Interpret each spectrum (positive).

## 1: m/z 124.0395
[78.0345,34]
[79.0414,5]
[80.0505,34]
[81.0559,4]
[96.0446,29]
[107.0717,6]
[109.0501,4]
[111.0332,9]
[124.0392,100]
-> [M+H]+ of C6H5NO2, probably nicotinic acid, O=C(O)c1cccnc1. This scan alone may not settle the call. RT = 18 s.
Possible structures for C6H5NO2 [M+H]+ (probability): 0.79 nicotinic acid, O=C(O)c1cccnc1; 0.04 1,4-dihydrofuro[3,4-b]pyrrol-6-one, O=C1OCc2cc[nH]c21; 0.17 not listed
Peaks: 78.0345 C5H4N+ (loss of CH2O2); 79.0414 C5H5N+•; 80.0505 C5H6N+ (loss of CO2); 96.0446 C5H6NO+ (loss of CO); 124.0392 precursor

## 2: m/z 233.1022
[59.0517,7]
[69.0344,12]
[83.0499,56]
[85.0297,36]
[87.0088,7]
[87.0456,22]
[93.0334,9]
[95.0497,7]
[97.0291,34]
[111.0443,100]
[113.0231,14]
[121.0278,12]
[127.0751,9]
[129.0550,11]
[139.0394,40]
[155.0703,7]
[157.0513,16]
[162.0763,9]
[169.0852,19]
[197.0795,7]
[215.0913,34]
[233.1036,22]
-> C10H17O6+; most likely C10H16O6 as [M+H]+. No structure assigned. RT = 22 s.
Possible structures for C10H16O6 [M+H]+ (probability): 0.07 CC(O)C1OC(=O)C(O)C2OC(C)(C)OC12; 0.04 CC1(C)OC2CC(O)(C(=O)O)CC(O)C2O1 (in silico); 0.89 not listed
Peaks: 69.0344 C4H5O+; 83.0499 C5H7O+; 87.0088 C3H3O3+; 93.0334 C6H5O+; 95.0497 C6H7O+; 97.0291 C5H5O2+; 111.0443 C6H7O2+; 113.0231 C5H5O3+; 121.0278 C7H5O2+; 127.0751 C7H11O2+; 129.0550 C6H9O3+; 139.0394 C7H7O3+ (loss of C3H10O3); 155.0703 C8H11O3+ (loss of C2H6O3); 169.0852 C9H13O3+ (loss of CH2O2 + H2O); 215.0913 C10H15O5+ (loss of H2O); 233.1036 precursor

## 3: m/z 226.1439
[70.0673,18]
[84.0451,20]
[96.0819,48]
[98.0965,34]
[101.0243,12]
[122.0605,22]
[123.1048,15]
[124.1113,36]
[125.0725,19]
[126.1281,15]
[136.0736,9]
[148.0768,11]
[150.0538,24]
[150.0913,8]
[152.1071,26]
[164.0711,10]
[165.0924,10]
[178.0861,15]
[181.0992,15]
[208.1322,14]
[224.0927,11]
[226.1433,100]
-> Tentative composition C12H20NO3+. This ion alone may not settle the call. RT = 29 s.
Peaks: 84.0451 C4H6NO+; 96.0819 C6H10N+; 98.0965 C6H12N+; 101.0243 C4H5O3+; 122.0605 C7H8NO+; 126.1281 C8H16N+; 148.0768 C9H10NO+ (loss of C3H10O2); 150.0913 C9H12NO+ (loss of C3H8O2); 152.1071 C9H14NO+ (loss of C3H6O2); 164.0711 C9H10NO2+ (loss of C3H10O); 178.0861 C10H12NO2+ (loss of C2H8O); 226.1433 precursor

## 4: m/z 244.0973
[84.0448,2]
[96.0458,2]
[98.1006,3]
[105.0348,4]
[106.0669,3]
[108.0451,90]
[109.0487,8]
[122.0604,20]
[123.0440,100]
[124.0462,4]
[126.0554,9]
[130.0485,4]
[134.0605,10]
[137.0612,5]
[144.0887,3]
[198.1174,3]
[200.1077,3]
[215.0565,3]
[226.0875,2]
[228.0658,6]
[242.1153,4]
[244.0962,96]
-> C14H14NO3+; most likely C14H13NO3 as [M+H]+. No structure assigned. RT = 38 s.
Peaks: 108.0451 C6H6NO+; 122.0604 C7H8NO+; 123.0440 C7H7O2+; 126.0554 C6H8NO2+; 134.0605 C8H8NO+; 228.0658 C13H10NO3+ (loss of CH4); 244.0962 precursor

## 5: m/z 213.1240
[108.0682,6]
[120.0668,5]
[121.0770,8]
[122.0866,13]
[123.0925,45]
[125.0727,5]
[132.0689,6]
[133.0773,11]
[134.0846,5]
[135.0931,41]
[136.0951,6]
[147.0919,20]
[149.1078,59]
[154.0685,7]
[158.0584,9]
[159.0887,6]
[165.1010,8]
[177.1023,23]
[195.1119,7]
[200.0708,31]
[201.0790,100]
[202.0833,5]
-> Composition C10H17N2O3+; not identified further. This scan alone may not settle the call. RT = 56 s

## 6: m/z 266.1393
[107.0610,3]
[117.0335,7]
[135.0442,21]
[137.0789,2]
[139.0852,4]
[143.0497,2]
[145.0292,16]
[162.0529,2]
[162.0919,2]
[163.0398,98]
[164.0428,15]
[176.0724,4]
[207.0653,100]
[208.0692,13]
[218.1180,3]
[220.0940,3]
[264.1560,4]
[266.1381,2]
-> [M]+ of C14H20NO4; best candidate, uncertain: Caffeoylcholine, C[N+](C)(C)CCOC(=O)C=Cc1ccc(O)c(O)c1. RT = 60 s.
Possible structures for C14H20NO4 [M]+ (probability): 0.69 Caffeoylcholine, C[N+](C)(C)CCOC(=O)C=Cc1ccc(O)c(O)c1; 0.31 not listed
Peaks: 117.0335 C8H5O+; 135.0442 C8H7O2+; 145.0292 C9H5O2+; 163.0398 C9H7O3+; 207.0653 C11H11O4+ (loss of C3H9N); 266.1381 precursor

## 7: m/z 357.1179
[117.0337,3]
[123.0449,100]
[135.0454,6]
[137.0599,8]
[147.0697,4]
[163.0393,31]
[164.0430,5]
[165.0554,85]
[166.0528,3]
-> Tentatively O=C(CCc1ccc(O)c(O)c1)OC1CC(O)(C(=O)O)CC(O)C1O or a related isomer (C16H20O9, [M+H]+). Likely class: Organooxygen compounds. RT = 113 s.
Possible structures for C16H20O9 [M+H]+ (probability): 0.36 O=C(CCc1ccc(O)c(O)c1)OC1CC(O)(C(=O)O)CC(O)C1O; 0.03 O=C(CCc1ccc(O)c(O)c1)OC1C(O)CC(O)(C(=O)O)CC1O (in silico); 0.61 not listed
Peaks: 123.0449 C7H7O2+; 137.0599 C8H9O2+; 163.0393 C9H7O3+; 165.0554 C9H9O3+

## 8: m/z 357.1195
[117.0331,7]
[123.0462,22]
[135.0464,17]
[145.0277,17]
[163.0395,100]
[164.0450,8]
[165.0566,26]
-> Tentative composition C16H21O9+. This scan alone may not settle the call. RT = 118 s.
Possible structures for C16H20O9 [M+H]+ (probability): 0.23 O=C(CCc1ccc(O)c(O)c1)OC1CC(O)(C(=O)O)CC(O)C1O; 0.77 not listed
Peaks: 117.0331 C8H5O+; 145.0277 C9H5O2+; 163.0395 C9H7O3+

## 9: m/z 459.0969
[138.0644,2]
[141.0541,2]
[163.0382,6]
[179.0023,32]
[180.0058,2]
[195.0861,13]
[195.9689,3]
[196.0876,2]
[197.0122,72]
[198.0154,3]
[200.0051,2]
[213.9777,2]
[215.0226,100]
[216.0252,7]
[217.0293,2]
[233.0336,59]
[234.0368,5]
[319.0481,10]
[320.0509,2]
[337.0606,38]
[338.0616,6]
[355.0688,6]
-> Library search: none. Candidate ion formulas, none certain: C20H19N4O7S+ 0.11. RT = 130 s

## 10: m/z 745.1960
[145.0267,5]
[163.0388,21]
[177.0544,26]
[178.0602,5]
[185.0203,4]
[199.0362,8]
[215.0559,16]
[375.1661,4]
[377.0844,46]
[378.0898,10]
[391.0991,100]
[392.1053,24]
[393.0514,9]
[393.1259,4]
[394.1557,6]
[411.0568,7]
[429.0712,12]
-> C33H38NaO18+; most likely C33H38O18 as [M+Na]+. No structure assigned. RT = 136 s

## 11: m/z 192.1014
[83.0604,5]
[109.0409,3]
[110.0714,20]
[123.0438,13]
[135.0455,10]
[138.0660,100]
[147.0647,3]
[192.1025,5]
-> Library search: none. No confident formula. Small ions: 138.0660 C6H8N3O+, 123.0438 C7H7O2+, 83.0604 C4H7N2+. RT = 160 s

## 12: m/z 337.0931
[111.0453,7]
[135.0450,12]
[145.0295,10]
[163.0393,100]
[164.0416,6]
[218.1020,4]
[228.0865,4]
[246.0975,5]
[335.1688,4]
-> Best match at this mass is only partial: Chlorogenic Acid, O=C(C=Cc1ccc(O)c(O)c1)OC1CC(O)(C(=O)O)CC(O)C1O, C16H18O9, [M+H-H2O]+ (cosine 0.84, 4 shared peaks). No confident formula. RT = 161 s

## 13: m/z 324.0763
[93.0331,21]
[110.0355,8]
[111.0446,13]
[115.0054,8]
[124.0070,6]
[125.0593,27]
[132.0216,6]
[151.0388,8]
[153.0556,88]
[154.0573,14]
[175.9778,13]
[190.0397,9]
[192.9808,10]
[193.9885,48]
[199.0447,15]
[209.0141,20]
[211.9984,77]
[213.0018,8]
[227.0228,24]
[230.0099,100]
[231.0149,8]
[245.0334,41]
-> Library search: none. No confident formula. Small ions: 151.0388 C8H7O3+, 111.0446 C6H7O2+. RT = 168 s

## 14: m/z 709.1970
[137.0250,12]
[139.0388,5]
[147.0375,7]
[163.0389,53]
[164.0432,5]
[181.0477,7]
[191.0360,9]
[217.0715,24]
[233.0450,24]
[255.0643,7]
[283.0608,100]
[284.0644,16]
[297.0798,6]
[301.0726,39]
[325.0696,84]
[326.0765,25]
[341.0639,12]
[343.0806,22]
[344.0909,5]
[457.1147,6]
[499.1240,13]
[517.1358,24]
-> C32H37O18+; most likely C32H36O18 as [M+H]+. No structure assigned. RT = 171 s.
Peaks: 139.0388 C7H7O3+; 163.0389 C9H7O3+; 217.0715 C9H13O6+; 233.0450 C12H9O5+; 283.0608 C16H11O5+; 457.1147 C23H21O10+; 499.1240 C25H23O11+; 517.1358 C25H25O12+

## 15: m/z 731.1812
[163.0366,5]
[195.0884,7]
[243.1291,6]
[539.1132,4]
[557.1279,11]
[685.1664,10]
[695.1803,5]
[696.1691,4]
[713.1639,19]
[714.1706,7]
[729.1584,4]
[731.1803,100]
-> Composition C32H36NaO18+; not identified further. This scan alone may not settle the call. RT = 175 s

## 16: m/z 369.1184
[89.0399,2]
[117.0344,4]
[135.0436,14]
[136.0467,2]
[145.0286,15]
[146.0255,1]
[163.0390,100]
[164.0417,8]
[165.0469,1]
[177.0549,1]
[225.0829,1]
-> C17H21O9+; most likely C17H20O9 as [M+H]+. No structure assigned. RT = 179 s.
Possible structures for C17H20O9 [M+H]+ (probability): 0.30 Methyl chlorogenate, COC(=O)C1(O)CC(O)C(O)C(OC(=O)C=Cc2ccc(O)c(O)c2)C1; 0.11 Methyl-4-O-caffeoylquinate, COC(=O)C1(O)CC(O)C(OC(=O)C=Cc2ccc(O)c(O)c2)C(O)C1; 0.07 3-O-caffeoyl-1-methylquinic acid, COC1(C(=O)O)CC(O)C(O)C(OC(=O)C=Cc2ccc(O)c(O)c2)C1; 0.03 COC1(C(=O)O)CC(O)C(OC(=O)C=Cc2ccc(O)c(O)c2)C(O)C1; 0.03 COC1(C(=O)O)CCC(OC(=O)C=Cc2ccc(O)c(O)c2)C(O)C1O; 0.46 not listed
Peaks: 117.0344 C8H5O+; 135.0436 C8H7O2+; 145.0286 C9H5O2+; 163.0390 C9H7O3+

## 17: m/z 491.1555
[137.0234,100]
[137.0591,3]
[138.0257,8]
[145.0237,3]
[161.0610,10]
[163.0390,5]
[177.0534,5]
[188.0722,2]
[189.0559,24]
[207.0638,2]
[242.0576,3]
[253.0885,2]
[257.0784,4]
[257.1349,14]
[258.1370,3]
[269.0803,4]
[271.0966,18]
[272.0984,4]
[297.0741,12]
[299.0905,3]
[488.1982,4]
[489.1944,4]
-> C24H27O11+; most likely C24H26O11 as [M+H]+. No structure assigned. This scan alone may not settle the call. RT = 204 s.
Possible structures for C24H26O11 [M+H]+ (probability): 0.28 CC(O)C(=O)OCC1OC(Oc2ccc(C3CC(=O)c4ccc(O)cc4O3)cc2)C(O)C(O)C1O; 0.72 not listed
Peaks: 137.0234 C7H5O3+; 163.0390 C9H7O3+; 189.0559 C11H9O3+; 271.0966 C16H15O4+

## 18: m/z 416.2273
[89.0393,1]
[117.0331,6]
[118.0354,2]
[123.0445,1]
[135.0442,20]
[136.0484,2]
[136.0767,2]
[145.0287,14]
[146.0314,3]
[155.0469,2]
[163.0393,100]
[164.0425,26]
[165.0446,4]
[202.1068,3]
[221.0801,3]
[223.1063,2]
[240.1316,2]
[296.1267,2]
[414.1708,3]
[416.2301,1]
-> Tentative composition C20H34NO8+. This scan alone may not settle the call. RT = 207 s.
Peaks: 117.0331 C8H5O+; 135.0442 C8H7O2+; 145.0287 C9H5O2+; 163.0393 C9H7O3+; 416.2301 precursor

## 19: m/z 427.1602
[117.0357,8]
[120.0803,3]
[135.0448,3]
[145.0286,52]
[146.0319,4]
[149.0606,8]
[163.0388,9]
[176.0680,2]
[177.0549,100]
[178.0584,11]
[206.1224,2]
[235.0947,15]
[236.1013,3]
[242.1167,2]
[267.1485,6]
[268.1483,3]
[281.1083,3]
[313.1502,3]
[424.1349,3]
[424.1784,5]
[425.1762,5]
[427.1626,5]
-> Composition C20H27O10+; not identified further. This scan alone may not settle the call. RT = 217 s.
Possible structures for C20H28O11 [M+H-H2O]+ (probability): 0.19 CC(O)(CC(=O)O)CC(=O)OCC1OC(Oc2ccc(CCO)cc2)C(O)C(O)C1O; 0.81 not listed
Peaks: 145.0286 C9H5O2+; 149.0606 C9H9O2+; 163.0388 C9H7O3+; 177.0549 C10H9O3+; 427.1626 precursor

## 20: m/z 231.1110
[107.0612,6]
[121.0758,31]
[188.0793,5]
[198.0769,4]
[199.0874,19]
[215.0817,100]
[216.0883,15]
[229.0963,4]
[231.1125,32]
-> Tentative composition C11H16N2NaO2+. This ion alone may not settle the call. Some main peaks are unassigned, so the spectrum may be mixed. RT = 237 s

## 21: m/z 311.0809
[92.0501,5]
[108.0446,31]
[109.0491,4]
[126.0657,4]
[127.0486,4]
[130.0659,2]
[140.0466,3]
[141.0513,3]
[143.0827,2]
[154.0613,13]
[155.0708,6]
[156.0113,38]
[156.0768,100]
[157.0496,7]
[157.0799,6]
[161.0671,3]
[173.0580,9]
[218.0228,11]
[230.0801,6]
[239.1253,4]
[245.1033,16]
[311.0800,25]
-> [M+H]+ of C12H14N4O4S, probably Sulfadimethoxine, COc1cc(NS(=O)(=O)c2ccc(N)cc2)nc(OC)n1. Likely class: Benzene and substituted derivatives. RT = 259 s.
Possible structures for C12H14N4O4S [M+H]+ (probability): 0.78 Sulfadimethoxine, COc1cc(NS(=O)(=O)c2ccc(N)cc2)nc(OC)n1; 0.09 sulphamoprine, COc1cc(OC)nc(NS(=O)(=O)c2ccc(N)cc2)n1; 0.05 Sulfadoxine, COc1ncnc(NS(=O)(=O)c2ccc(N)cc2)c1OC; 0.08 not listed
Peaks: 92.0501 C6H6N+ (piece *c1ccc(N)cc1); 108.0446 C6H6NO+; 154.0613 C6H8N3O2+ (piece *Nc1cc(OC)nc(OC)n1); 155.0708 C8H11O3+; 156.0113 C6H6NO2S+ (piece *S(=O)(=O)c1ccc(N)cc1); 156.0768 C6H10N3O2+ (piece *Nc1cc(OC)nc(OC)n1); 157.0496 C7H9O4+; 218.0228 C6H8N3O4S+ (piece *S(=O)(=O)Nc1cc(OC)nc(OC)n1); 245.1033 C12H13N4O2+ (loss of H2O2S); 311.0800 precursor

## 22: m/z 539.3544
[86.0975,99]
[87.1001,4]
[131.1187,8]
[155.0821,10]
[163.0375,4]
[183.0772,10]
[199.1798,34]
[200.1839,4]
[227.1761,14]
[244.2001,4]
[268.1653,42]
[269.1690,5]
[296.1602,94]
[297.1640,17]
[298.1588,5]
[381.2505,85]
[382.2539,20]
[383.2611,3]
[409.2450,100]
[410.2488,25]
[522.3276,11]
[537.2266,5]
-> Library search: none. No confident formula. Losses from the precursor: NH3 to 522.3276. Small ions: 155.0821 C7H11N2O2+. RT = 269 s

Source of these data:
Source given for the study: food metagenome
MS platform: maXis
Study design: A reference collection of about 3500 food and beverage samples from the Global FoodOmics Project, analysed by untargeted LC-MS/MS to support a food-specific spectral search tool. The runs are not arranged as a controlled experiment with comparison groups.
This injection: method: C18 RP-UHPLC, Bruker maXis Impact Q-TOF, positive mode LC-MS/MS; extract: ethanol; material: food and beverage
Dataset: Global Foodomics dataset 3500
